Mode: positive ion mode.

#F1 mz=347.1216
productMz:86.0970 y:999 ann:C5H12N+
productMz:84.0814 y:917 ann:C5H10N+
productMz:347.1208 y:700 ann:precursor
productMz:129.1024 y:697 ann:C6H13N2O+
productMz:72.0814 y:440 ann:C4H10N+
productMz:281.1498 y:424
productMz:70.0658 y:372 ann:C4H8N+
productMz:164.1071 y:291 ann:C10H14NO+
productMz:227.0798 y:275 ann:C8H16KN2O3+
productMz:130.0867 y:188 ann:C6H12NO2+ (piece *CCCCC(N)C(=O)O)
productMz:122.0604 y:176 ann:C7H8NO+
productMz:69.0342 y:165 ann:C4H5O+
productMz:230.1388 y:160 ann:C11H20NO4+
productMz:147.1126 y:150 ann:C6H15N2O2+ (piece *NCCCCC(N)C(=O)O)
Interpretation: Likely fructosyl-lysine, NC(CCCCNCC(=O)C(O)C(O)C(O)CO)C(=O)O (C12H24N2O7, [M+K]+). Another ion of the same compound would help confirm this. Estimated probability 0.71. RT = 19 s

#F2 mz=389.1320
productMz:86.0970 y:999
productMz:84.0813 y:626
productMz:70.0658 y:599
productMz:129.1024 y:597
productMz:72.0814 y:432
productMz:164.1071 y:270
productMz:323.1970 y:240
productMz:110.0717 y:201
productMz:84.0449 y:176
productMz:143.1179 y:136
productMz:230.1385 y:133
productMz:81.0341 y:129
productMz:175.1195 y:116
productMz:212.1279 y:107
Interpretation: Ranked ion formulas (unconfirmed): C15H17N8O5+, score 0.19. Small ions: 129.1024 C6H13N2O+, 110.0717 C5H8N3+, 86.0970 C5H12N+, 84.0813 C5H10N+, 84.0449 C4H6NO+, 81.0341 C5H5O+, 72.0814 C4H10N+, 70.0658 C4H8N+. Often a marker: 110.0717 (histidine immonium), 86.0970 (leucine or isoleucine immonium), 84.0813 (lysine or pipecolate immonium); isomers are possible. RT = 21 s

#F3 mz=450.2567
productMz:175.1191 y:999 ann:C6H15N4O2+
productMz:70.0658 y:983 ann:C4H8N+
productMz:450.2564 y:868 ann:precursor
productMz:330.2133 y:651 ann:C14H28N5O4+
productMz:86.0970 y:483 ann:C5H12N+
productMz:288.2035 y:468 ann:C12H26N5O3+
productMz:414.2348 y:453 ann:C18H32N5O6+ (2 H2O lost)
productMz:112.0873 y:279 ann:C5H10N3+
productMz:227.1389 y:252 ann:C11H19N2O3+
productMz:84.0814 y:234 ann:C5H10N+
productMz:60.0563 y:219
productMz:230.1385 y:217 ann:C11H20NO4+
productMz:72.0815 y:205 ann:C4H10N+
productMz:128.1071 y:172 ann:C7H14NO+
Interpretation: Ion C18H36N5O8+, likely [M+H]+ of C18H35N5O8; structure open. Likely class: Carboxylic acids and derivatives. Estimated probability 0.87. RT = 21 s

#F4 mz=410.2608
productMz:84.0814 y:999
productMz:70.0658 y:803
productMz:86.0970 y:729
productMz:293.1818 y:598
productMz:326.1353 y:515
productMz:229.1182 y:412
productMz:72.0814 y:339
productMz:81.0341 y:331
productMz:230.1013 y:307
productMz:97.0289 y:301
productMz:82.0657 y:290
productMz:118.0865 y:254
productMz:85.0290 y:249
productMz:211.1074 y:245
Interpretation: Small ions: 118.0865 C5H12NO2+, 97.0289 C5H5O2+, 86.0970 C5H12N+, 85.0290 C4H5O2+, 84.0814 C5H10N+, 82.0657 C5H8N+, 81.0341 C5H5O+, 72.0814 C4H10N+, 70.0658 C4H8N+. Often a marker: 86.0970 (leucine or isoleucine immonium), 84.0814 (lysine or pipecolate immonium), 70.0658 (proline immonium); isomers are possible. RT = 22 s

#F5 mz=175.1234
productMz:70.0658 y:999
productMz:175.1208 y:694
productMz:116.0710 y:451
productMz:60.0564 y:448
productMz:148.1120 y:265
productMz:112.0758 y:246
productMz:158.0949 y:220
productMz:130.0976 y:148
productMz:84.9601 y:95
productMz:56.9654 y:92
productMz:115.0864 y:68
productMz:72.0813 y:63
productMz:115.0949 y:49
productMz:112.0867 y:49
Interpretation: Neutral losses: HCN to 148.1120. Small ions: 148.1120 C10H14N+, 70.0658 C4H8N+. Often a marker: 70.0658 (proline immonium); isomers are possible. RT = 42 s

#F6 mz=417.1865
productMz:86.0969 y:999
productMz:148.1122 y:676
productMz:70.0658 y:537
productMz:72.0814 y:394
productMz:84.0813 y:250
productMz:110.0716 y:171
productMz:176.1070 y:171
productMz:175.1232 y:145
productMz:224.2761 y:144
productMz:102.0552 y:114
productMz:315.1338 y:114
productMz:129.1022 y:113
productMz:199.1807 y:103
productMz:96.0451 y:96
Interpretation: Ranked ion formulas (unconfirmed): C18H29N2O9+, score 0.56. If C18H29N2O9+: assigned ions: 315.1338 C17H19N2O4+, 199.1807 C11H23N2O+, 176.1070 C11H14NO+, 175.1232 C11H15N2+, 148.1122 C10H14N+, 129.1022 C6H13N2O+, 102.0552 C4H8NO2+, 96.0451 C5H6NO+, 86.0969 C5H12N+, 84.0813 C5H10N+, 72.0814 C4H10N+, 70.0658 C4H8N+. RT = 47 s

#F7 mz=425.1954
productMz:341.1526 y:999 ann:C16H25N2O4S+ (CH8O4 lost)
productMz:86.0969 y:611 ann:C5H12N+
productMz:164.1072 y:467 ann:C10H14NO+
productMz:230.1385 y:378 ann:C11H20NO4+
productMz:389.1725 y:371
productMz:104.0532 y:288 ann:C4H10NS+
productMz:371.1632 y:285 ann:C17H27N2O5S+ (3 H2O lost)
productMz:182.0640 y:206 ann:C9H12NOS+
productMz:70.0657 y:202 ann:C4H8N+
productMz:194.1176 y:200 ann:C11H16NO2+
productMz:81.0341 y:196 ann:C5H5O+
productMz:228.0693 y:194 ann:C10H14NO3S+
productMz:212.1274 y:169
productMz:210.1120 y:169 ann:C11H16NO3+
Interpretation: Ion formula probably C17H33N2O8S+. Estimated probability 0.57. RT = 47 s

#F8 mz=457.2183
productMz:373.1769 y:999 ann:C20H25N2O5+ (CH8O4 lost)
productMz:86.0970 y:555 ann:C5H12N+
productMz:70.0657 y:466 ann:C4H8N+
productMz:164.1068 y:460 ann:C10H14NO+
productMz:230.1391 y:284 ann:C11H20NO4+
productMz:136.0763 y:210 ann:C8H10NO+
productMz:260.0917 y:190
productMz:245.1138 y:189 ann:C10H17N2O5+
productMz:96.0449 y:165 ann:C5H6NO+
productMz:403.1858 y:129 ann:C21H27N2O6+ (3 H2O lost)
productMz:212.1274 y:128
productMz:81.0339 y:126 ann:C5H5O+
productMz:194.1177 y:117 ann:C11H16NO2+
productMz:72.0814 y:112 ann:C4H10N+
Interpretation: Ion C21H33N2O9+, likely [M+H]+ of C21H32N2O9; structure open. Estimated probability 0.77. RT = 47 s

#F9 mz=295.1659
productMz:86.0969 y:999 ann:C5H12N+
productMz:136.0758 y:323 ann:C8H10NO+
productMz:120.0814 y:107 ann:C8H10N+
productMz:129.1028 y:80 ann:C6H13N2O+
productMz:70.0658 y:79 ann:C4H8N+
productMz:219.1261 y:79
productMz:84.0810 y:71 ann:C5H10N+
productMz:182.0810 y:68 ann:C9H12NO3+
productMz:84.0447 y:62 ann:C4H6NO+
productMz:219.0987 y:49
productMz:225.0428 y:48
productMz:72.0813 y:47 ann:C4H10N+
Interpretation: Tentatively H-Leu-Tyr-OH, CC(C)CC(N)C(=O)NC(Cc1ccc(O)cc1)C(=O)O or a related isomer (C15H22N2O4, [M+H]+). Estimated probability 0.54. RT = 47 s.
Structure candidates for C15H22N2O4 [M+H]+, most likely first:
- H-Leu-Tyr-OH, CC(C)CC(N)C(=O)NC(Cc1ccc(O)cc1)C(=O)O: 0.54
- Ile-Tyr, CCC(C)C(N)C(=O)NC(Cc1ccc(O)cc1)C(=O)O: 0.09
- something else: 0.37

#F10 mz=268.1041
productMz:136.0619 y:999 ann:C5H6N5+
productMz:120.0811 y:202 ann:C8H10N+
productMz:72.0814 y:106 ann:C4H10N+
productMz:86.0971 y:72
productMz:84.0813 y:60 ann:C5H10N+
productMz:70.0657 y:57 ann:C4H8N+
productMz:110.0715 y:54 ann:C5H8N3+
productMz:224.2808 y:49
Interpretation: Tentatively Adenosine, Nc1ncnc2c1ncn2C1OC(CO)C(O)C1O or a related isomer (C10H13N5O4, [M+H]+). Estimated probability 0.62. RT = 55 s.
Structure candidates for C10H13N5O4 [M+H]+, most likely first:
- Adenosine, Nc1ncnc2c1ncn2C1OC(CO)C(O)C1O: 0.12
- something else: 0.88

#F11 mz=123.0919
productMz:123.0919 y:999 ann:precursor
productMz:95.0494 y:102
productMz:82.0656 y:45 ann:C5H8N+ (C2H3N lost)
productMz:117.9661 y:44
productMz:81.0708 y:35 ann:C6H9+ (CH2N2 lost)
productMz:79.0547 y:34 ann:C6H7+ (CH4N2 lost)
productMz:55.0550 y:30 ann:C4H7+ (C3H4N2 lost)
productMz:80.0501 y:28 ann:C5H6N+ (C2H5N lost)
productMz:67.0548 y:22 ann:C5H7+ (C2H4N2 lost)
productMz:81.9453 y:20
productMz:95.0605 y:17 ann:C5H7N2+ (C2H4 lost)
productMz:94.9074 y:14
Interpretation: Ion formula probably C7H11N2+. This spectrum alone may not be enough to confirm it. Estimated probability 0.83. RT = 66 s

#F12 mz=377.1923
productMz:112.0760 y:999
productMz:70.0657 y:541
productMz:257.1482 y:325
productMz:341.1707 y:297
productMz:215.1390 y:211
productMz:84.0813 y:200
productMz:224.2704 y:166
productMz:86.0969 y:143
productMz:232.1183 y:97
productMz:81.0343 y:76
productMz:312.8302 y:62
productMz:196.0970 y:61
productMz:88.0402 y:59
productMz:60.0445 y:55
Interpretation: Neutral losses: C6H10O5 to 215.1390. Small ions: 112.0760 C6H10NO+, 88.0402 C3H6NO2+, 86.0969 C5H12N+, 84.0813 C5H10N+, 81.0343 C5H5O+, 70.0657 C4H8N+, 60.0445 C2H6NO+. Often a marker: 84.0813 (lysine or pipecolate immonium), 70.0657 (proline immonium); isomers are possible. RT = 92 s

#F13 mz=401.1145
productMz:86.0970 y:999 ann:C5H12N+
productMz:303.1369 y:742 ann:C13H23N2O4S+ (H3PO4 lost)
productMz:70.0658 y:599 ann:C4H8N+
productMz:159.0590 y:421 ann:C6H11N2OS+
productMz:72.0815 y:348 ann:C4H10N+
productMz:129.1023 y:315 ann:C6H13N2O+
productMz:84.0813 y:260 ann:C5H10N+
productMz:60.0450 y:140 ann:C2H6NO+
productMz:142.0859 y:133 ann:C7H12NO2+
productMz:110.0713 y:131
productMz:84.0448 y:117 ann:C4H6NO+
productMz:99.0558 y:111 ann:C4H7N2O+
productMz:175.0541 y:103 ann:C6H11N2O2S+
productMz:184.0964 y:102 ann:C9H14NO3+
Interpretation: Tentatively S-acetylphosphopantotheine, CC(=O)SCCNC(=O)CCNC(=O)C(O)C(C)(C)COP(=O)(O)O (C13H25N2O8PS, [M+H]+). Estimated probability 0.63. RT = 101 s.
Structure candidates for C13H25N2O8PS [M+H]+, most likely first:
- S-acetylphosphopantotheine, CC(=O)SCCNC(=O)CCNC(=O)C(O)C(C)(C)COP(=O)(O)O: 0.63
- something else: 0.37

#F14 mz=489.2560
productMz:86.0970 y:999 ann:C5H12N+
productMz:70.0658 y:691 ann:C4H8N+
productMz:72.0813 y:141 ann:C4H10N+
productMz:201.1230 y:137 ann:C9H17N2O3+
productMz:215.1393 y:133 ann:C10H19N2O3+
productMz:84.0813 y:124 ann:C5H10N+
productMz:245.1139 y:123 ann:C10H17N2O5+
productMz:84.0449 y:120 ann:C4H6NO+
productMz:102.0552 y:110 ann:C4H8NO2+
productMz:243.1332 y:88
productMz:120.0813 y:85 ann:C8H10N+
productMz:129.1023 y:84 ann:C6H13N2O+
productMz:197.1273 y:81
productMz:156.1381 y:71 ann:C9H18NO+
Interpretation: Ion C21H37N4O9+, likely [M+H]+ of C21H36N4O9; structure open. Likely class: Polypeptides. Estimated probability 0.88. RT = 104 s

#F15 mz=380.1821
productMz:187.1078 y:999 ann:C8H15N2O3+
productMz:72.0814 y:926 ann:C4H10N+
productMz:86.0970 y:720 ann:C5H12N+
productMz:70.0658 y:581 ann:C4H8N+
productMz:120.0811 y:575 ann:C8H10N+
productMz:219.9758 y:329
productMz:84.0814 y:252 ann:C5H10N+
productMz:110.0714 y:240 ann:C5H8N3+
productMz:127.0864 y:216 ann:C6H11N2O+
productMz:142.0863 y:214 ann:C7H12NO2+
productMz:166.0858 y:197 ann:C9H12NO2+
productMz:129.1022 y:196 ann:C6H13N2O+
productMz:84.0448 y:119 ann:C4H6NO+
productMz:88.0397 y:103 ann:C3H6NO2+
Interpretation: Tentatively Asp-Val-Phe, CC(C)C(NC(=O)C(N)CC(=O)O)C(=O)NC(Cc1ccccc1)C(=O)O or a related isomer (C18H25N3O6, [M+H]+). Likely class: Polypeptides. Estimated probability 0.63. RT = 105 s.
Structure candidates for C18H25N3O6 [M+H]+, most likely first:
- Asp-Val-Phe, CC(C)C(NC(=O)C(N)CC(=O)O)C(=O)NC(Cc1ccccc1)C(=O)O: 0.63
- something else: 0.37

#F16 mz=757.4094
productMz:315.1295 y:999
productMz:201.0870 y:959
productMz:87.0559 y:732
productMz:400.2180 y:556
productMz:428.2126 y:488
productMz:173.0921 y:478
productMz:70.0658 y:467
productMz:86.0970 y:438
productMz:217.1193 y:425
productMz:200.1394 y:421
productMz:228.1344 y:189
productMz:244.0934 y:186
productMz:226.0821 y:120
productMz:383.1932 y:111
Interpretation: Small ions: 173.0921 C7H13N2O3+, 87.0559 C3H7N2O+, 86.0970 C5H12N+, 70.0658 C4H8N+. Often a marker: 86.0970 (leucine or isoleucine immonium), 70.0658 (proline immonium); isomers are possible. RT = 124 s

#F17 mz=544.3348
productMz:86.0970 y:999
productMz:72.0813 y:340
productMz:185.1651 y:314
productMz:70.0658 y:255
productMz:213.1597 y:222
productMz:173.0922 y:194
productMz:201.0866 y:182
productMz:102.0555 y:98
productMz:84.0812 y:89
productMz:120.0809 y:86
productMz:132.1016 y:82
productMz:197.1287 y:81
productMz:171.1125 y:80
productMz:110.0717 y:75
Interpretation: Small ions: 173.0922 C7H13N2O3+, 120.0809 C8H10N+, 102.0555 C4H8NO2+, 86.0970 C5H12N+, 84.0812 C5H10N+, 72.0813 C4H10N+, 70.0658 C4H8N+. Often a marker: 86.0970 (leucine or isoleucine immonium), 70.0658 (proline immonium); isomers are possible. RT = 131 s

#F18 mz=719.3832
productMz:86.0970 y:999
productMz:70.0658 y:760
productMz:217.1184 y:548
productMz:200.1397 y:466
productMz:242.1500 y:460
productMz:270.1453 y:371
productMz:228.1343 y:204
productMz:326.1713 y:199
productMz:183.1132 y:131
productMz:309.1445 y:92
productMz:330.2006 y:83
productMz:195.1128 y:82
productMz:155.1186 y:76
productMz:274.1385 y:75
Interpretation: Small ions: 155.1186 C8H15N2O+, 86.0970 C5H12N+, 70.0658 C4H8N+. Often a marker: 86.0970 (leucine or isoleucine immonium), 70.0658 (proline immonium); isomers are possible. RT = 136 s

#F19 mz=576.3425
productMz:86.0970 y:999 ann:C5H12N+
productMz:199.1799 y:264
productMz:219.8949 y:248
productMz:70.0657 y:247 ann:C4H8N+
productMz:227.1751 y:224 ann:C12H23N2O2+
productMz:72.0813 y:116 ann:C4H10N+
productMz:156.1387 y:97 ann:C9H18NO+
productMz:201.1233 y:83 ann:C9H17N2O3+
productMz:150.0582 y:63 ann:C5H12NO2S+
productMz:237.0892 y:55
productMz:110.0713 y:55 ann:C5H8N3+
productMz:197.1287 y:54 ann:C10H17N2O2+
productMz:187.1432 y:51
productMz:104.0537 y:43 ann:C4H10NS+
Interpretation: Ion C26H50N5O7S+, likely [M+H]+ of C26H49N5O7S; structure open. Estimated probability 0.77. RT = 151 s

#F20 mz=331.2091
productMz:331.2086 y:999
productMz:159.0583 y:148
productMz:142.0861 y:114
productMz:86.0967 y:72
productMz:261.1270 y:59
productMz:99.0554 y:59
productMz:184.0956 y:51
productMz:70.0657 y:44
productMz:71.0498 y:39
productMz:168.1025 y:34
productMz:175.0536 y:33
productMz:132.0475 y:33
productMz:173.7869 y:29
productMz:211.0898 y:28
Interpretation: Small ions: 99.0554 C4H7N2O+, 86.0967 C5H12N+, 71.0498 C4H7O+, 70.0657 C4H8N+. Often a marker: 86.0967 (leucine or isoleucine immonium), 70.0657 (proline immonium); isomers are possible. RT = 167 s

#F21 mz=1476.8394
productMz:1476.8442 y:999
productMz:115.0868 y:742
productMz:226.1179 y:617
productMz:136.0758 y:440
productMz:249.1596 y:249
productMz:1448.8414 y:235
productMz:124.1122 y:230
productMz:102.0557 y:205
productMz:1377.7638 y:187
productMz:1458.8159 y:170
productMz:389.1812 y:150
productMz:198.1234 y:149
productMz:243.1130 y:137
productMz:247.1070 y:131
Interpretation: Tentatively CCC(C)CCCCCCCCCCCCC(=O)NC(CCC(=O)O)C(=O)NC(CCCN)C(=O)NC1Cc2ccc(cc2)OC(=O)C(C(C)CC)NC(=O)C(Cc2ccc(O)cc2)NC(=O)C(CCC(N)=O)NC(=O)C2CCCN2C(=O)C(C)(C)NC(=O)C(CCC(=O)O)NC(=O)C(C(C)O)NC1=O or a related isomer (C74H114N12O19, [M+H]+). What was isolated is the M+1 isotope of that ion. Estimated probability 0.51. RT = 315 s

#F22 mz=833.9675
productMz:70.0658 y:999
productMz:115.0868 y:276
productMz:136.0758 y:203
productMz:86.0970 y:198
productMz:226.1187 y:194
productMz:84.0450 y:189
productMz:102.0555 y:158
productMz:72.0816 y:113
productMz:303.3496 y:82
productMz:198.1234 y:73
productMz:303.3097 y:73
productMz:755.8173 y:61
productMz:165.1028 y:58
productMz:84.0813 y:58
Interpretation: Small ions: 165.1028 C9H13N2O+, 115.0868 C5H11N2O+, 102.0555 C4H8NO2+, 86.0970 C5H12N+, 84.0813 C5H10N+, 84.0450 C4H6NO+, 72.0816 C4H10N+, 70.0658 C4H8N+. Often a marker: 86.0970 (leucine or isoleucine immonium), 84.0450 (glutamate or glutamine fragment), 70.0658 (proline immonium); isomers are possible. RT = 324 s

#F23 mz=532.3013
productMz:419.2166 y:999 ann:C18H37NaO7P+
productMz:299.2578 y:388 ann:C18H35O3+
productMz:401.2067 y:247 ann:C18H35NaO6P+
productMz:120.9665 y:178
productMz:234.0502 y:151 ann:C6H14NNaO5P+
productMz:195.0022 y:140
productMz:216.0395 y:85 ann:C6H12NNaO4P+
productMz:136.0735 y:83 ann:C6H11NNaO+
productMz:57.0706 y:60 ann:C4H9+
productMz:303.3474 y:56
productMz:339.2527 y:54
productMz:176.9926 y:53 ann:C3H7NaO5P+
productMz:303.3092 y:50
Interpretation: Ion formula probably C24H48NNaO8P+. Another ion of the same compound would help confirm this. Estimated probability 0.83. RT = 325 s

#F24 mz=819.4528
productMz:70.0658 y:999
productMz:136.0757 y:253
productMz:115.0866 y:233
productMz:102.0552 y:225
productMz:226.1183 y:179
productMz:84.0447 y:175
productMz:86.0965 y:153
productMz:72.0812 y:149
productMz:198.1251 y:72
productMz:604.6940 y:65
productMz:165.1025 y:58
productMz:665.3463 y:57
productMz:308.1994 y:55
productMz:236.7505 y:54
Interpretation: Small ions: 165.1025 C9H13N2O+, 115.0866 C5H11N2O+, 102.0552 C4H8NO2+, 86.0965 C5H12N+, 84.0447 C4H6NO+, 72.0812 C4H10N+, 70.0658 C4H8N+. Often a marker: 86.0965 (leucine or isoleucine immonium), 84.0447 (glutamate or glutamine fragment), 70.0658 (proline immonium); isomers are possible. RT = 327 s

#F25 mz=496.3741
productMz:115.0868 y:999 ann:C5H11N2O+
productMz:70.0658 y:334 ann:C4H8N+
productMz:102.0553 y:231 ann:C4H8NO2+
productMz:84.0449 y:135 ann:C4H6NO+
Interpretation: Ion formula probably C27H50N3O5+. Estimated probability 0.62. RT = 350 s

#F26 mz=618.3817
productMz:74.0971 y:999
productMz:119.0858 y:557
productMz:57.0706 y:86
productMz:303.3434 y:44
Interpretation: Ranked ion formulas (unconfirmed): C29H57NNaO11+, score 0.12. Small ions: 119.0858 C9H11+, 74.0971 C4H12N+, 57.0706 C4H9+. RT = 360 s

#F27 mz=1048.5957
productMz:1048.5994 y:999 ann:precursor
productMz:409.2247 y:145
productMz:218.1019 y:120
productMz:338.1863 y:115
productMz:732.4371 y:109
productMz:499.2163 y:108
productMz:612.3063 y:95
productMz:218.1293 y:82 ann:C12H16N3O+
productMz:935.5103 y:76 ann:C47H75N4O13S+
productMz:822.4310 y:72
productMz:804.4305 y:66
productMz:661.3973 y:63
productMz:725.3928 y:59
productMz:383.2078 y:52
Interpretation: Ion C50H87N7NaO13S+, likely [M+Na]+ of C50H87N7O13S; structure open. Another ion of the same compound would help confirm this. Estimated probability 0.77. RT = 361 s

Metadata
Organisms in the study include: Botrytis cinerea, Bacillus subtilis
MS platform: Q Exactive HF
Study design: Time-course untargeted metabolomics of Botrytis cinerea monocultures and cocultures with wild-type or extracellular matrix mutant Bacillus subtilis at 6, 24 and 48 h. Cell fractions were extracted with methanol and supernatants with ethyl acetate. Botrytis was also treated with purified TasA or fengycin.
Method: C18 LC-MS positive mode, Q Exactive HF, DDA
Dataset: Botrytis-Bacillus - Interaction
